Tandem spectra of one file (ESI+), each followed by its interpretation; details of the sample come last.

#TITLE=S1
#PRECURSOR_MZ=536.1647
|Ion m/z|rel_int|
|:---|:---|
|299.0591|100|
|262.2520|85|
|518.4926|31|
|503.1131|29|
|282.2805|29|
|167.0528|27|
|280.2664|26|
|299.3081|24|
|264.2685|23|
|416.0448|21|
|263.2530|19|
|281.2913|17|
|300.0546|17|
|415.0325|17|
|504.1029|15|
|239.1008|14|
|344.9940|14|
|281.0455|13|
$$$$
Reads as siloxane background ion. A better scan would help confirm this. Retention 11.6 min.

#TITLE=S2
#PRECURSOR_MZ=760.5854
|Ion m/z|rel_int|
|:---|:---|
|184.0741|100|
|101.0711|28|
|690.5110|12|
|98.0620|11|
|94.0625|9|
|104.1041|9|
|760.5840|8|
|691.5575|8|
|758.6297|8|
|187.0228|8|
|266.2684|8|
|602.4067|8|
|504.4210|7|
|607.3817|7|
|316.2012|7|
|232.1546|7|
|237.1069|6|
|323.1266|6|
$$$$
Ion C42H83NO8P+, likely [M+H]+ of C42H82NO8P; structure open. Class: Glycerophospholipids. Retention 13.0 min.
Annotated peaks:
- m/z 760.5840 C42H83NO8P+ precursor
- m/z 691.5575 C39H80O7P+ loss of C3H3NO
- m/z 316.2012 C16H31NO3P+
- m/z 184.0741 C12H10NO+

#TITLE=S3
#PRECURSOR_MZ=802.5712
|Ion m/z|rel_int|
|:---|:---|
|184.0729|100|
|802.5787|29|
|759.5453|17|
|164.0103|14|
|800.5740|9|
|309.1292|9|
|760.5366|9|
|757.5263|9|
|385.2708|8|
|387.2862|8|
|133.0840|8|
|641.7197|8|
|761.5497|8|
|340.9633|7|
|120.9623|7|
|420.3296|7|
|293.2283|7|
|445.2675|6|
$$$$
Best ion formula, uncertain: C45H82NNaO7P+. Class: Glycerophospholipids. This ion alone may not settle the call. Retention 11.1 min.
Annotated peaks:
- m/z 759.5453 C43H79NNaO6P+•

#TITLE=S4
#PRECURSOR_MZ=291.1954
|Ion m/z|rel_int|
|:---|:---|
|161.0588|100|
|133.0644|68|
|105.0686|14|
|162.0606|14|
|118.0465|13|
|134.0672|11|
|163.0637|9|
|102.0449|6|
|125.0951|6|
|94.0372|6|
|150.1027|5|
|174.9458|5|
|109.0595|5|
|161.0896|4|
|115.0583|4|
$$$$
Formula candidates: C18H27O3+ (50% of fragment height). Assuming C18H27O3+: peaks explained: 161.0588 C10H9O2+, 133.0644 C9H9O+, 125.0951 C8H13O+, 105.0686 C8H9+. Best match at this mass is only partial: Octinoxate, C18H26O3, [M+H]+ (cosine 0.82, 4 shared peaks). Retention 8.4 min.

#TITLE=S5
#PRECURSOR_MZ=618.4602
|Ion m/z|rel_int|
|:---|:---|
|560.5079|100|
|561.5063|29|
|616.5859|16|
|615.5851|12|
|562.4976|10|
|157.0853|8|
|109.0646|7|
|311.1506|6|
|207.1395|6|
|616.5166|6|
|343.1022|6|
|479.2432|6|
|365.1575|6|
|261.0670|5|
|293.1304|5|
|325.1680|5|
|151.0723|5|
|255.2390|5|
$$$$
Small ions: 157.0853 C8H13O3+, 109.0646 C7H9O+. Retention 12.5 min.

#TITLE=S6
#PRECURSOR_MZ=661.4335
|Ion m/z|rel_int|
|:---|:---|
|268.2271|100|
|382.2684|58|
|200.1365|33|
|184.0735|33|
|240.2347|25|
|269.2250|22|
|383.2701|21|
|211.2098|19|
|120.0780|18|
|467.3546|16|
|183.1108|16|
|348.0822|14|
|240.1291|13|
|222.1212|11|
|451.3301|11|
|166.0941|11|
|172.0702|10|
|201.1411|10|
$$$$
Small ions: 172.0702 C6H10N3O3+. Retention 7.3 min.

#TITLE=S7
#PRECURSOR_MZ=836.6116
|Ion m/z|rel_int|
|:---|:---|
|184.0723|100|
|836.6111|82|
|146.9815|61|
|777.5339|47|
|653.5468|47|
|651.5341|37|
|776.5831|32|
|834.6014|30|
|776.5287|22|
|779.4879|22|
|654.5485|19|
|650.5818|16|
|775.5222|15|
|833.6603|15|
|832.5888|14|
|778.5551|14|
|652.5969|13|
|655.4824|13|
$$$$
Probably PC 40:5, C48H86NO8P, as [M+H]+. Retention 9.1 min.

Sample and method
Sample origin: Homo sapiens
Acquired on: maXis
Sample: clinical group: cystic fibrosis; method: Bruker maXis Impact II, C18 reversed-phase LC-MS/MS; extract: ethyl acetate and methanol; material: sputum
Project: Longitudinal CF Sputum Samples
Keywords: Cystic Fibrosis
Accession: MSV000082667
